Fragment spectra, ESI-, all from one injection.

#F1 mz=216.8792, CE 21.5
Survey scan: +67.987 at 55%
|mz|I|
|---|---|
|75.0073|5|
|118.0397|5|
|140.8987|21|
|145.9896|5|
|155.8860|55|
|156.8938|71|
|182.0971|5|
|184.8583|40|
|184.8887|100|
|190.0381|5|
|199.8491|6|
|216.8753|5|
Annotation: Likely inorganic or metal-containing ion. Confidence 0.80. Retention time: 27.3 min.

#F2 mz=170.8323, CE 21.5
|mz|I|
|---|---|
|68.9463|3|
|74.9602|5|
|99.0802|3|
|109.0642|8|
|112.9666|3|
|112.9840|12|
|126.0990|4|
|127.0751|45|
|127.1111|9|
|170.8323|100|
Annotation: Likely inorganic or metal-containing ion. Confidence 0.80. The spectrum may be mixed. Retention time: 27.3 min.

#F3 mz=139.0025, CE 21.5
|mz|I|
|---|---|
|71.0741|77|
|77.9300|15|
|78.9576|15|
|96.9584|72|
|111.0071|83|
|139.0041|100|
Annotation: Tentative composition C6H3O4-. Retention time: 27.3 min.

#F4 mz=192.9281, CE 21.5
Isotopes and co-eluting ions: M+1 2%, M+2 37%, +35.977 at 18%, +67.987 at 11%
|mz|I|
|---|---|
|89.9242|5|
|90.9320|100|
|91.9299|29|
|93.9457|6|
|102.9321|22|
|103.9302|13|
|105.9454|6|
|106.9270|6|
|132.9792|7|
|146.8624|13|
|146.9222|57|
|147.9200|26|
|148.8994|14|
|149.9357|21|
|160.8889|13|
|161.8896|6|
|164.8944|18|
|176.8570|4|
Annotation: Likely inorganic or metal-containing ion. Confidence 0.80. Retention time: 27.4 min.

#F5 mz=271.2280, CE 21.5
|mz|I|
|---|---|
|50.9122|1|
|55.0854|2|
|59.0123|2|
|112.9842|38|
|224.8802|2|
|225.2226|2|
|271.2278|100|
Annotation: Tentative composition C16H31O3-. This scan alone may not settle the call. The spectrum may be mixed. Retention time: 27.4 min.

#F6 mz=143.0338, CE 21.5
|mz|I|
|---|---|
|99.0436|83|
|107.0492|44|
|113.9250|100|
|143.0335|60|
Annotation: Likely inorganic or metal-containing ion. This scan alone may not settle the call. Confidence 0.78. The spectrum may be mixed. Retention time: 27.4 min.

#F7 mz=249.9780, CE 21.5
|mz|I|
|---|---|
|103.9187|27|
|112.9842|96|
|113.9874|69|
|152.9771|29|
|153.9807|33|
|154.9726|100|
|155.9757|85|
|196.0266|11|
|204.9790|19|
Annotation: Likely inorganic or metal-containing ion. Confidence 0.80. The spectrum may be mixed. Retention time: 27.4 min.

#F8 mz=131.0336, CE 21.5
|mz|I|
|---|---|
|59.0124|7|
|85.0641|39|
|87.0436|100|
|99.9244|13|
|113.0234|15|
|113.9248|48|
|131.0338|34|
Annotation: Precursor loses CO2 to 87.0436. No confident formula. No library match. The spectrum may be mixed. Retention time: 27.4 min.

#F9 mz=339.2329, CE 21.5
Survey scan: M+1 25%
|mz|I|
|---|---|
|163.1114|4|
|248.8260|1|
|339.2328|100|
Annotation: [M-H]- of C23H32O2, probably 2,2`-Methylenebis(6-tert-butyl-p-cresol), Cc1cc(Cc2cc(C)cc(C(C)(C)C)c2O)c(O)c(C(C)(C)C)c1. Retention time: 27.4 min.

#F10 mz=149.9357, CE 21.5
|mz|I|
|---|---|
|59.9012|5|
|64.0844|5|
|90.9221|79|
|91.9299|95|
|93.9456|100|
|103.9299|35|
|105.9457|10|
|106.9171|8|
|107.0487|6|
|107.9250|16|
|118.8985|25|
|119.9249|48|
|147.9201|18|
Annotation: Likely inorganic or metal-containing ion. Confidence 0.80. Retention time: 27.4 min.

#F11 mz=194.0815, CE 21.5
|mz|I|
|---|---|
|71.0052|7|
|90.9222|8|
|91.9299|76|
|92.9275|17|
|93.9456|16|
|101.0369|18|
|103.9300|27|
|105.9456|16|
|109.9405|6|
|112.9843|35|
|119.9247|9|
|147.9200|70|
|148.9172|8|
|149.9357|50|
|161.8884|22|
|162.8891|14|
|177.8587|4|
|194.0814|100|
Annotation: Likely inorganic or metal-containing ion. Confidence 0.80. The spectrum may be mixed. Retention time: 27.4 min.

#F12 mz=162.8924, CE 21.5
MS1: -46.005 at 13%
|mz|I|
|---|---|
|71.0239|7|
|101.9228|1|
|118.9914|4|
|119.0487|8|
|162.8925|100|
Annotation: Likely inorganic or metal-containing ion. This scan alone may not settle the call. Confidence 0.78. Retention time: 27.4 min.

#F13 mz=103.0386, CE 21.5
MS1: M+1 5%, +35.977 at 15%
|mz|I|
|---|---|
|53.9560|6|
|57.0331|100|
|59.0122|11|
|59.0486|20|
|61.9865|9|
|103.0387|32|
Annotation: Precursor loses CO2 to 59.0486, CH2O2 to 57.0331. No confident formula. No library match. Retention time: 27.4 min.

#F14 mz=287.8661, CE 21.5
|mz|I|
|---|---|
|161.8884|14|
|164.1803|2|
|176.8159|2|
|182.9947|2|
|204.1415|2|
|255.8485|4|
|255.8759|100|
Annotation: Likely inorganic or metal-containing ion. This scan alone may not settle the call. Confidence 0.78. Retention time: 27.4 min.

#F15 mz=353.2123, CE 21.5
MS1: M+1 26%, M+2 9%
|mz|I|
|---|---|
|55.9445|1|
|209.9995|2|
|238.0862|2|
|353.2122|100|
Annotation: Tentative composition C23H29O3-. This scan alone may not settle the call. Retention time: 27.4 min.

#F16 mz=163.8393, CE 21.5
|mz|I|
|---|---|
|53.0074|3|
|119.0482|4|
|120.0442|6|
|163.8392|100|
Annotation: Likely inorganic or metal-containing ion. This scan alone may not settle the call. Confidence 0.78. Retention time: 27.4 min.

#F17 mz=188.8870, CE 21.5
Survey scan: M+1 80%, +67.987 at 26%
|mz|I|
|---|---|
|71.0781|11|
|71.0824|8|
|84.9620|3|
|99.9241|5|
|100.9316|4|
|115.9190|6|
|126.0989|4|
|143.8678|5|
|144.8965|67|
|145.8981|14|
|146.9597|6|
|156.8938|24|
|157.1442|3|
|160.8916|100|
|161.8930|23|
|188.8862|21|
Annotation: Likely inorganic or metal-containing ion. Confidence 0.80. Retention time: 27.4 min.

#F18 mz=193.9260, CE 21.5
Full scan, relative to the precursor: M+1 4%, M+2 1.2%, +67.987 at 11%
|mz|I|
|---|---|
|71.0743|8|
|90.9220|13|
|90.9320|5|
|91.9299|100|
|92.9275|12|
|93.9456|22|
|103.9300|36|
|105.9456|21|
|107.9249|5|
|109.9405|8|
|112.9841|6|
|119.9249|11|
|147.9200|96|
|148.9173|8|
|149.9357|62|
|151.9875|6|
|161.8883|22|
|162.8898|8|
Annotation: Likely inorganic or metal-containing ion. Confidence 0.80. Retention time: 27.4 min.

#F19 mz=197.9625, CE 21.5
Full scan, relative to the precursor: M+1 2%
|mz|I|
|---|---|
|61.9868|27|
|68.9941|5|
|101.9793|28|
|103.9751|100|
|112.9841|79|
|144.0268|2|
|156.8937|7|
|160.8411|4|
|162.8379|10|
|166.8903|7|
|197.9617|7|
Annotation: Likely inorganic or metal-containing ion. Confidence 0.80. Retention time: 27.4 min.

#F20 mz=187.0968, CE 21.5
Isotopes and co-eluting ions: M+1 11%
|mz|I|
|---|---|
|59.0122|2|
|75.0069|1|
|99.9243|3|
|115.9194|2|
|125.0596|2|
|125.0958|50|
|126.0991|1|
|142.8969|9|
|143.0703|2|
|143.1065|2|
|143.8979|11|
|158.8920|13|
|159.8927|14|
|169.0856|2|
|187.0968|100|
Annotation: Likely inorganic or metal-containing ion. This scan alone may not settle the call. Confidence 0.78. Retention time: 27.4 min.

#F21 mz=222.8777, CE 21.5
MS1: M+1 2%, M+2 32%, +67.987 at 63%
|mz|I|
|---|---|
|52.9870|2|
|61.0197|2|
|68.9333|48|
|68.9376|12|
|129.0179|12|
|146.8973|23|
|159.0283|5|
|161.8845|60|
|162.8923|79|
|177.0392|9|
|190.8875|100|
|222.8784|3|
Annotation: Likely inorganic or metal-containing ion. Confidence 0.80. Retention time: 27.4 min.

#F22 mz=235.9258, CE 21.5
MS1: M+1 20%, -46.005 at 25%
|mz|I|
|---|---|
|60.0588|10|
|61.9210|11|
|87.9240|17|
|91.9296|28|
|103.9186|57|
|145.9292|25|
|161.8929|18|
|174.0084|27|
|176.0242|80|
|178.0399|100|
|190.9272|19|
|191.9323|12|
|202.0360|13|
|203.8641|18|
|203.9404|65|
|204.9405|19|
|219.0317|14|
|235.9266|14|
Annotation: Likely inorganic or metal-containing ion. Confidence 0.80. Retention time: 27.4 min.

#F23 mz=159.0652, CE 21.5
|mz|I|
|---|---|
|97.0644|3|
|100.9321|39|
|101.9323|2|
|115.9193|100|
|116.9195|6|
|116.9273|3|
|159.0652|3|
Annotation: Likely inorganic or metal-containing ion. Confidence 0.80. The spectrum may be mixed. Retention time: 27.4 min.

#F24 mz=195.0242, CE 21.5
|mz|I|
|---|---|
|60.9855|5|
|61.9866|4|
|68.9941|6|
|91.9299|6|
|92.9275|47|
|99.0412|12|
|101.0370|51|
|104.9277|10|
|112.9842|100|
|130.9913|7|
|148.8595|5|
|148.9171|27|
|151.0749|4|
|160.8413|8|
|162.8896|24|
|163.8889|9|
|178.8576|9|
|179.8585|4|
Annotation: Likely inorganic or metal-containing ion. Confidence 0.80. The spectrum may be mixed. Retention time: 27.5 min.

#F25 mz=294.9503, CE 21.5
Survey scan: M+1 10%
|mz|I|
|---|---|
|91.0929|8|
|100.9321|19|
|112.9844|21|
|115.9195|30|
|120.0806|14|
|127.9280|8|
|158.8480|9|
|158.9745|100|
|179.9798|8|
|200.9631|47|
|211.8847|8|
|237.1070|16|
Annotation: Likely inorganic or metal-containing ion. Confidence 0.80. Retention time: 27.5 min.

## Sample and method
Sample origin: Solanum lycopersicum
Mass spectrometer: Thermo Q Exactive Plus Orbitrap
Strain: Moneymaker
Treatment: control (no waterlogging)
Method: C30 reversed phase, negative mode
Extract: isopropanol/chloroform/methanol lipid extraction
Material: roots
Run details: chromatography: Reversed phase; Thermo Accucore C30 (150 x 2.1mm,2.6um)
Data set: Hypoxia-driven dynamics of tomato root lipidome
